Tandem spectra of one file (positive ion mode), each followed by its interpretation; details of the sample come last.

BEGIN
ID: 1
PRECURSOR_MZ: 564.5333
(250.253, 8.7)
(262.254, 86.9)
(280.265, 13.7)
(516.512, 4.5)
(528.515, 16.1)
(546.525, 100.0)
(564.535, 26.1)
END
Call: Mass differences fit H2O to 546.525, 2 H2O to 528.515. A weak lead: Cer 36:2;O2, C36H69NO3, [M+H]+. Elutes at 417 s.

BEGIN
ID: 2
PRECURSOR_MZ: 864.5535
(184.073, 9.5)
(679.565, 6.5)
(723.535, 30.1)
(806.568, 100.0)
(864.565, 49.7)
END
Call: Mass differences fit C2H8NO4P to 723.535. Tentative composition C51H79NO8P+. This scan alone may not settle the call. Elutes at 373 s.

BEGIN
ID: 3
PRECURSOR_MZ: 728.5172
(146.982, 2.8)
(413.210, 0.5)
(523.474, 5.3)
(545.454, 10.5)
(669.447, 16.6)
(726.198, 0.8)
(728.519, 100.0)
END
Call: Mass differences fit C3H9N to 669.447. Ion C38H76NNaO8P+, likely [M+Na]+ of C38H76NO8P; structure open. Class: Glycerophospholipids. Elutes at 364 s.

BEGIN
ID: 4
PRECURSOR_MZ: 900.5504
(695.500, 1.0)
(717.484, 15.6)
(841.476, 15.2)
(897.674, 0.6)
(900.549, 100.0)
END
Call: Probably PC 44:12, C52H80NO8P, as [M+Na]+. Another ion of the same compound would help confirm this. Elutes at 335 s.

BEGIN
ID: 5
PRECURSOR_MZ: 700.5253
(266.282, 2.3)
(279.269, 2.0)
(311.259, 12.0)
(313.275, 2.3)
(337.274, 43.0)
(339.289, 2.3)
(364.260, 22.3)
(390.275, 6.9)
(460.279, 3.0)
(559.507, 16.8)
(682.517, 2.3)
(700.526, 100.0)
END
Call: Mass differences fit C2H8NO4P to 559.507. Main product ions: 559.507 C37H67O3+, 364.260 C18H39NO4P+, 339.289 C21H39O3+, 337.274 C21H37O3+, 313.275 C19H37O3+, 311.259 C19H35O3+. A weak lead: PE O-34:3, C39H74NO7P, [M+H]+. Elutes at 401 s.

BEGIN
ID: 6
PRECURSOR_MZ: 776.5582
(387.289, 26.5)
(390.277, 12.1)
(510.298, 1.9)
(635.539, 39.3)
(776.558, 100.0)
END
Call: Mass differences fit C2H8NO4P to 635.539. Main product ions: 510.298 C27H45NO6P+, 390.277 C20H41NO4P+, 387.289 C25H39O3+. Ion formula C45H79NO7P+; adduct and structure open. Elutes at 408 s.

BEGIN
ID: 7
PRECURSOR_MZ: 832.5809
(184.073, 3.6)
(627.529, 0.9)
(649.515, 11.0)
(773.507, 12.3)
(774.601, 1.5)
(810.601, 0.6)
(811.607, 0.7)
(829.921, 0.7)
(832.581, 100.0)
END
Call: Mass differences fit C3H9N to 773.507. Ion C46H84NNaO8P+, likely [M+Na]+ of C46H84NO8P; structure open. Class: Glycerophospholipids. Elutes at 424 s.

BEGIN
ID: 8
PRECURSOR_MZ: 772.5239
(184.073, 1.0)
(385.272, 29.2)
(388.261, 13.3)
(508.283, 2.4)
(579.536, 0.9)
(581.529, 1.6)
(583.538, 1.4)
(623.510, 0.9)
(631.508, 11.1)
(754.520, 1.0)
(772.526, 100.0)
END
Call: Mass differences fit C2H8NO4P to 631.508. Probably PE O-40:9, C45H74NO7P, as [M+H]+. Elutes at 375 s.

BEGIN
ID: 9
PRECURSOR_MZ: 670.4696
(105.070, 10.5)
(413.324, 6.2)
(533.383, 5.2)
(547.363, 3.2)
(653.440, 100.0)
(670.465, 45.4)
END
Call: [M+NH4]+ of C40H60O7; a weak lead is CCCCCCCCCCCCCCCCCC(=O)OCC(O)C1OC(c2ccc(C)cc2)OC2COC(c3ccc(C)cc3)OC21 or something close to it. Elutes at 343 s.
Structure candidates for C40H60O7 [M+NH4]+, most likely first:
  CCCCCCCCCCCCCCCCCC(=O)OCC(O)C1OC(c2ccc(C)cc2)OC2COC(c3ccc(C)cc3)OC21: 59%
  other: 41%

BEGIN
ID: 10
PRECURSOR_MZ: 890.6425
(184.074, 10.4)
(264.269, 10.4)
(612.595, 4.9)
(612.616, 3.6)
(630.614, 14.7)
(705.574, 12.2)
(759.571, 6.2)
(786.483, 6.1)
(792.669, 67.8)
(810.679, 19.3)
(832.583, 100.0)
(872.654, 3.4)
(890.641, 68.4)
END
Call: Tentative composition C48H92NO11S+. This scan alone may not settle the call. Elutes at 393 s.

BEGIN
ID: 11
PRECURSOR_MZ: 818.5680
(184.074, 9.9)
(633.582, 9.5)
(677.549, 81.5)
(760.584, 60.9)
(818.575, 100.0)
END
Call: Mass differences fit C2H8NO4P to 677.549. Ion formula C47H81NO8P+; adduct and structure open. Elutes at 419 s.

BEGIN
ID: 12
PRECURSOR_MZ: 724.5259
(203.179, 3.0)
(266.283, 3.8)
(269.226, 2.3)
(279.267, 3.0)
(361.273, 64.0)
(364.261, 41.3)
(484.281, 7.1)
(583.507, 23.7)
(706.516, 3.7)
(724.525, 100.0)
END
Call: Mass differences fit C2H8NO4P to 583.507. Assigned ions: 706.516 C41H73NO6P+, 583.507 C39H67O3+, 484.281 C25H43NO6P+, 364.261 C18H39NO4P+, 361.273 C23H37O3+, 203.179 C15H23+. A weak lead: PE O-36:5, C41H74NO7P, [M+H]+. Elutes at 404 s.

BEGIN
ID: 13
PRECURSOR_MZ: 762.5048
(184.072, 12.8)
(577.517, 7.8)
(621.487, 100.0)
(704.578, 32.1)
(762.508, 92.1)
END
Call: Mass differences fit C2H8NO4P to 621.487. Ion formula C43H73NO8P+; adduct and structure open. Elutes at 356 s.

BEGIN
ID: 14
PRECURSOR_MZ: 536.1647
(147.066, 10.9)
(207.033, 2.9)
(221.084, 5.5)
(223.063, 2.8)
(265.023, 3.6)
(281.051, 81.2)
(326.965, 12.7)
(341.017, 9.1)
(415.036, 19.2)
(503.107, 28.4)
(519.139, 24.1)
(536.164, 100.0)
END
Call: Likely siloxane background ion. Elutes at 414 s.

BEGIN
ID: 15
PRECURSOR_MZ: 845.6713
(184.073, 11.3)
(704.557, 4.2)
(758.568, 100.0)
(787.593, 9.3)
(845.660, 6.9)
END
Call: Tentative composition C47H94N2O8P+. Elutes at 390 s.

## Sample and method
Species: Mus musculus
This injection: health: control; genotype: db/m; material: retina; enos background: +/+
Project: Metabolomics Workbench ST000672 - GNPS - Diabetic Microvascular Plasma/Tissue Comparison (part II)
